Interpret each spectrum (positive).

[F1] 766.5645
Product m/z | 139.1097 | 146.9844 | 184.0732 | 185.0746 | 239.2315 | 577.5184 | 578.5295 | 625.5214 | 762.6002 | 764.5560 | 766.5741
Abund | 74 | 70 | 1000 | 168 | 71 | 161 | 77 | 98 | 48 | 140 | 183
assignment | - | C4H4O4P+ | - | - | - | - | C33H73NO4P+ | C34H74O7P+ | - | - | -
Interpretation: Likely formula C40H80NO10P ([M+H]+, ion C40H81NO10P+). A better scan would help confirm this. Eluted at 16.2 min.

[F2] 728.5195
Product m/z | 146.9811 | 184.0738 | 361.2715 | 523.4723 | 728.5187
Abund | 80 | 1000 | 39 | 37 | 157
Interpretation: Likely formula C40H74NO8P ([M+H]+, ion C40H75NO8P+). A better scan would help confirm this. Eluted at 16.5 min.

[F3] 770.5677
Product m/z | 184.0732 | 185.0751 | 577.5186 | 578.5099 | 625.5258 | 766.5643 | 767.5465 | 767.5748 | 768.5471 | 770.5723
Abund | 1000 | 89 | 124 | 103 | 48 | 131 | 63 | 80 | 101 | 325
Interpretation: Best ion formula, uncertain: C43H81NO8P+. Eluted at 16.2 min.

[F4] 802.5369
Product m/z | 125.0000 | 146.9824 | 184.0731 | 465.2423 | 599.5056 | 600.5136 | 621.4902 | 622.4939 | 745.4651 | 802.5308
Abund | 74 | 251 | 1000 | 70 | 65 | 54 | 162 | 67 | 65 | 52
assignment | - | - | - | C25H38O6P+ | C39H67O4+ | - | - | - | - | C46H77NO8P+ precursor
Interpretation: Likely the lipid PC 38:8 (C46H76NO8P, [M+H]+). Eluted at 15.9 min.

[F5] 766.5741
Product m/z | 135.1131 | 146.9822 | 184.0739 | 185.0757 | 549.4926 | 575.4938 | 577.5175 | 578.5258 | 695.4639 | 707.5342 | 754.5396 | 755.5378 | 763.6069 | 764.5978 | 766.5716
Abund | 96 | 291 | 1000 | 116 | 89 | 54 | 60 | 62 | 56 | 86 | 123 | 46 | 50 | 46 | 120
assignment | - | - | - | - | C35H65O4+ | - | - | - | - | C42H76O6P+ loss of C2H5NO | - | - | - | - | C44H81NO7P+ precursor
Interpretation: Best ion formula, uncertain: C44H81NO7P+. Likely class: Glycerophospholipids. A better scan would help confirm this. Eluted at 17.1 min.

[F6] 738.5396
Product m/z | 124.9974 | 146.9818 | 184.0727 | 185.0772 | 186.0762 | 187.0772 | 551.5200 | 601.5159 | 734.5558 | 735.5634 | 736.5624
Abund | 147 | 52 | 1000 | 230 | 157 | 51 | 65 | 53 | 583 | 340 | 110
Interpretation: Best ion formula, uncertain: C42H77NO7P+. Eluted at 16.7 min.

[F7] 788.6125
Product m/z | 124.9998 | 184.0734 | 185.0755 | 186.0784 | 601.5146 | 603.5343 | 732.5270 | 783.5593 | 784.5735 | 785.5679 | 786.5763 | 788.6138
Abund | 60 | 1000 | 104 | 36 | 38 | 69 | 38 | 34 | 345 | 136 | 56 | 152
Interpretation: Best ion formula, uncertain: C44H85NO8P+. Likely class: Glycerophospholipids. What was isolated is the M+2 isotope of that ion. Eluted at 16.6 min.

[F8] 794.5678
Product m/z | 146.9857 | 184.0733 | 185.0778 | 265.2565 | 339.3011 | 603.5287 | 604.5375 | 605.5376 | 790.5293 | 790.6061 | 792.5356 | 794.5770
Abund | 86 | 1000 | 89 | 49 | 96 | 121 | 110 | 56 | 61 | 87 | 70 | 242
assignment | C4H4O4P+ | - | - | - | - | - | - | - | - | - | - | C45H81NO8P+ precursor
Interpretation: Likely formula C45H80NO8P ([M+H]+, ion C45H81NO8P+). Eluted at 16.0 min.

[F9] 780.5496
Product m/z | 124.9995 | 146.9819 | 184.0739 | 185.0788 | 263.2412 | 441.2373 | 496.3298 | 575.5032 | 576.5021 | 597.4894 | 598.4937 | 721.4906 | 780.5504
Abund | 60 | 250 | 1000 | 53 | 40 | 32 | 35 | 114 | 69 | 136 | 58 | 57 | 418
assignment | - | C2H5NaO4P+ | - | - | - | - | - | - | - | - | - | - | C42H80NNaO8P+ precursor
Interpretation: Best ion formula, uncertain: C42H80NNaO8P+. Likely class: Glycerophospholipids. Eluted at 17.2 min.

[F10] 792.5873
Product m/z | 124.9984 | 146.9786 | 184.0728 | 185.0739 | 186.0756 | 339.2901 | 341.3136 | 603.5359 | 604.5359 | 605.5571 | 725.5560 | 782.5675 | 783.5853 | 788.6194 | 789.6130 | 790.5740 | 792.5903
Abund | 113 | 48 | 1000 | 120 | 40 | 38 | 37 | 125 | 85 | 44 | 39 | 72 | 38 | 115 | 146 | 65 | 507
assignment | - | - | - | - | - | - | - | C39H71O4+ | - | C39H73O4+ | - | - | - | - | - | - | C46H83NO7P+ precursor
Interpretation: Likely formula C46H82NO7P ([M+H]+, ion C46H83NO7P+). Likely class: Glycerophospholipids. Eluted at 16.2 min.

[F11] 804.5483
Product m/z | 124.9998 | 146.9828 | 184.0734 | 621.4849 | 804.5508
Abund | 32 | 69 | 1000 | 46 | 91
assignment | - | C4H4O4P+ | - | - | C46H79NO8P+ precursor
Interpretation: Likely the lipid PC 38:7 (C46H78NO8P, [M+H]+). A better scan would help confirm this. Eluted at 16.8 min.

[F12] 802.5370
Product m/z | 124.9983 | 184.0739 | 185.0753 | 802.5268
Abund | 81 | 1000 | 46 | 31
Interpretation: A weak lead: PC 38:8, C46H76NO8P, [M+H]+. A better scan would help confirm this. Eluted at 14.2 min.

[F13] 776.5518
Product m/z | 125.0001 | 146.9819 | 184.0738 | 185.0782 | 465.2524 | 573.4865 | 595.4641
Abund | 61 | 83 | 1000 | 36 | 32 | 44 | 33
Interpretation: Best ion formula, uncertain: C45H79NO7P+. Likely class: Glycerophospholipids. Eluted at 15.8 min.

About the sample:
Source: Homo sapiens
Instrument: maXis
Preparation in this study: Tissue sections extracted with ethyl acetate:methanol:water 2:2:1 (1 ml/g), dried, analysed by LC-MS/MS on a maXis high-resolution QTOF.
Clinical group: cystic fibrosis
Material: lung tissue
Extract: ethyl acetate:methanol:water 2:2:1
Study: Cystic Fibrosis Human lung tissue
Repository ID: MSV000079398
